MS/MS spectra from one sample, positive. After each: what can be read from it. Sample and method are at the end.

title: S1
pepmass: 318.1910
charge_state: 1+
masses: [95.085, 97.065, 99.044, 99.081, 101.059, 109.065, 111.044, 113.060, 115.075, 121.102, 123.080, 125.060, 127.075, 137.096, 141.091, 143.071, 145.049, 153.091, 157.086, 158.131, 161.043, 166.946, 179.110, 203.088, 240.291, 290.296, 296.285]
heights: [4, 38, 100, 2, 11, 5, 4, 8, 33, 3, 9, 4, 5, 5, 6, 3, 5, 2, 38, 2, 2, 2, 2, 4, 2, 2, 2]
ann: [null, "C6H9O+", "C5H7O2+", null, "C5H9O2+", "C7H9O+", "C6H7O2+", "C6H9O2+", "C6H11O2+", null, "C8H11O+", null, "C7H11O2+", "C9H13O+", "C8H13O2+", null, "C6H9O4+", null, "C8H13O3+", null, null, null, null, null, null, null, null]
Call: Ion C15H28NO6+, likely [M+NH4]+ of C15H24O6; structure open. Retention 446 s.
Candidates for C15H24O6 [M+NH4]+, with the chance of each: CC=COC1C(C2COC(C)(C)O2)OC2OC(C)(C)OC21: 0.11; something else: 0.89

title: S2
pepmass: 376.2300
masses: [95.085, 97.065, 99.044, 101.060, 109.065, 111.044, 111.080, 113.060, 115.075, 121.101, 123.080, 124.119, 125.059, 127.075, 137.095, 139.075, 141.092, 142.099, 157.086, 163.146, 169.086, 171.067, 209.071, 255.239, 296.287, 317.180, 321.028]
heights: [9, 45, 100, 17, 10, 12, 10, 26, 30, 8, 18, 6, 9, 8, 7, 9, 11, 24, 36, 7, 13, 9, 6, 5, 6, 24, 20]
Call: Tentative formulas, best first: C16H35NNaO7+ 0.72. Top candidate: [M+Na]+ of C16H35NO7. Assuming C16H35NNaO7+: fragments: 169.086 C9H13O3+, 157.086 C8H13O3+, 141.092 C8H13O2+, 139.075 C8H11O2+, 137.095 C9H13O+, 127.075 C7H11O2+, 125.059 C7H9O2+, 123.080 C8H11O+, 121.101 C9H13+, 115.075 C6H11O2+, 113.060 C6H9O2+, 111.080 C7H11O+, 111.044 C6H7O2+, 109.065 C7H9O+, 101.060 C5H9O2+, 99.044 C5H7O2+, 97.065 C6H9O+, 95.085 C7H11+. Retention 448 s.

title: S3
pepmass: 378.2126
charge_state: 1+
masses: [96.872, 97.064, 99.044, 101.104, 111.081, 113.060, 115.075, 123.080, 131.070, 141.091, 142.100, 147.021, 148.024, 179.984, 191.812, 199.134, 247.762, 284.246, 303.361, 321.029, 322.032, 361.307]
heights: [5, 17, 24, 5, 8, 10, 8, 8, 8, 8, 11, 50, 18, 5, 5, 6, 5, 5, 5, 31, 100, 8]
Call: Fragments with one fitting formula: 141.091 C8H13O2+, 111.081 C7H11O+. Retention 450 s.

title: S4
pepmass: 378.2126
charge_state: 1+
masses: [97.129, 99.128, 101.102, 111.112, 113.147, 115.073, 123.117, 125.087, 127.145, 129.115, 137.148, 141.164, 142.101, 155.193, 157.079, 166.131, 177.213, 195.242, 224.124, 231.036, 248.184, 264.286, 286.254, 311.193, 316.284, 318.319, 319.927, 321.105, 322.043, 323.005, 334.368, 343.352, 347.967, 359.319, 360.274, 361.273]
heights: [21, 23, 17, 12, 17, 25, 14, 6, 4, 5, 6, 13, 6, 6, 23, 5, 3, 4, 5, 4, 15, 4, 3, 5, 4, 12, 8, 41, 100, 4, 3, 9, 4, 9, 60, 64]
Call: Fragments with one fitting formula: 141.164 C10H21+, 123.117 C9H15+. Retention 450 s.

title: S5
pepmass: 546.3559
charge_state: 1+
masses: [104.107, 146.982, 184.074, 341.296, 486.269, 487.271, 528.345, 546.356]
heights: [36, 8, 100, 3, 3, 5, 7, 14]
ann: ["C5H14NO+", null, "C5H15NO4P+", null, null, null, "C28H51NO6P+", "precursor"]
Call: A weak lead: LPC 20:3, C28H52NO7P, [M+H]+. This scan alone may not settle the call. Retention 451 s.

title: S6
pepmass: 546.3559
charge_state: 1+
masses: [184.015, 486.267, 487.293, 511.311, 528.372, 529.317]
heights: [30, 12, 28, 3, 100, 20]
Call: The ion is C28H53NO7P+. This scan alone may not settle the call. Much of the strong signal is not assigned to this ion. Retention 451 s.

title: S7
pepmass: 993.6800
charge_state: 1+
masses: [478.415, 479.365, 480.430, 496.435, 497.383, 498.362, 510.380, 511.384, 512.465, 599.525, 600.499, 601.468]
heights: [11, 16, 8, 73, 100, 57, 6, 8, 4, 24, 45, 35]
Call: Ion formula probably C48H101N2O14P2+. What was isolated is the M+2 isotope of that ion. Retention 455 s.

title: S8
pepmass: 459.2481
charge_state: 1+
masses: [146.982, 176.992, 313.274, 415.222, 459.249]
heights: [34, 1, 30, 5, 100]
ann: ["C2H5NaO4P+", null, "C19H37O3+", "C19H37NaO6P+", "precursor"]
Call: [M+Na]+ of C21H41O7P; a weak lead is C=COP(=O)(O)OCC(O)COC(=O)CCCCCCCCCCCCCCC or something close to it. Likely class: Glycerophospholipids. Retention 457 s.
Candidates for C21H41O7P [M+Na]+, with the chance of each: C=COP(=O)(O)OCC(O)COC(=O)CCCCCCCCCCCCCCC: 0.25; CCCCCCCCCCCCCCCC(=O)OCC(O)COP1(=O)OCCO1 (in silico): 0.10; something else: 0.65

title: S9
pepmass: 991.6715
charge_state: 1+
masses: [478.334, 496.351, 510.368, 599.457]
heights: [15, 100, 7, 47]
ann: [null, null, null, "C31H69O6P2+"]
Call: The ion is C48H101N2O14P2+. This scan alone may not settle the call. Retention 461 s.

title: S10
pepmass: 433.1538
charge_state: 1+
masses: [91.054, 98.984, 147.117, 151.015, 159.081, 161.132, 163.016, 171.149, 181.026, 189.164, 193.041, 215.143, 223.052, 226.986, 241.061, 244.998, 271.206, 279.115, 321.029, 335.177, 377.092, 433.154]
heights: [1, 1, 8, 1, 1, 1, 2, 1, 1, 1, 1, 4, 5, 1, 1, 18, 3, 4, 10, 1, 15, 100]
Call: Neutral losses: C4H8 to 377.092. Fragments with one fitting formula: 161.132 C12H17+, 147.117 C11H15+. Tentative formulas, best first: C24H27NaO4P+ 0.12. Retention 463 s.

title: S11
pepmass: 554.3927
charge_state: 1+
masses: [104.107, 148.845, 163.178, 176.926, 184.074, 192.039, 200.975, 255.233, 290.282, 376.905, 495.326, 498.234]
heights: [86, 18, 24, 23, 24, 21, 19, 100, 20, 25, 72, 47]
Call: Ion formula probably C26H57N3O7P+. This scan alone may not settle the call. Retention 464 s.

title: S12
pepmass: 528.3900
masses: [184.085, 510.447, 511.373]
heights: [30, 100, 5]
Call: Ion formula probably C29H54NO7+. This scan alone may not settle the call. Much of the strong signal is not assigned to this ion. Retention 466 s.

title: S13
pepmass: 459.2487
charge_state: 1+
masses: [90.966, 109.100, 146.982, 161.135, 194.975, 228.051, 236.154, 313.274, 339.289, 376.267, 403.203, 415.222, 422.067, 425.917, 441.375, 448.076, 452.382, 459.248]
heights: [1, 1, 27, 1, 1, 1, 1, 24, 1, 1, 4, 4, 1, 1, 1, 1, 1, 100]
ann: [null, null, "C2H5NaO4P+", null, null, null, null, "C19H37O3+", null, null, null, null, null, null, null, null, null, "precursor"]
Call: [M+Na]+ of C21H41O7P; a weak lead is C=COP(=O)(O)OCC(O)COC(=O)CCCCCCCCCCCCCCC or something close to it. Likely class: Glycerophospholipids. Retention 466 s.
Candidates for C21H41O7P [M+Na]+, with the chance of each: C=COP(=O)(O)OCC(O)COC(=O)CCCCCCCCCCCCCCC: 0.25; CCCCCCCCCCCCCCCC(=O)OCC(O)COP1(=O)OCCO1 (in silico): 0.10; something else: 0.65

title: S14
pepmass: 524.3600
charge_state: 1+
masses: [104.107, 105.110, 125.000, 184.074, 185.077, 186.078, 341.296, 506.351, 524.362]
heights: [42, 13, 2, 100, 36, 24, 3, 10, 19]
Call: Ion formula probably C26H53NO7P+. What was isolated is the M+2 isotope of that ion. Retention 468 s.

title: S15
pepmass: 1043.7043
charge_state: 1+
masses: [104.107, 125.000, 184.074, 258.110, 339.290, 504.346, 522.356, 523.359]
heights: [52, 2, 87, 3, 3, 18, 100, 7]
ann: ["C5H14NO+", null, "C5H15NO4P+", null, null, null, null, null]
Call: The ion is C52H105N2O14P2+. Retention 469 s.

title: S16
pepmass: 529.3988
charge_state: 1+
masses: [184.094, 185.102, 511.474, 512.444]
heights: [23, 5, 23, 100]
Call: Ion formula probably C32H53N2O4+. This scan alone may not settle the call. Much of the strong signal is not assigned to this ion. Retention 472 s.

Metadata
Organism or sample type: Homo sapiens
Acquired on: LTQ Velos ETD
Material: blood plasma
Method: LC-MS/MS lipidomics, positive mode
Clinical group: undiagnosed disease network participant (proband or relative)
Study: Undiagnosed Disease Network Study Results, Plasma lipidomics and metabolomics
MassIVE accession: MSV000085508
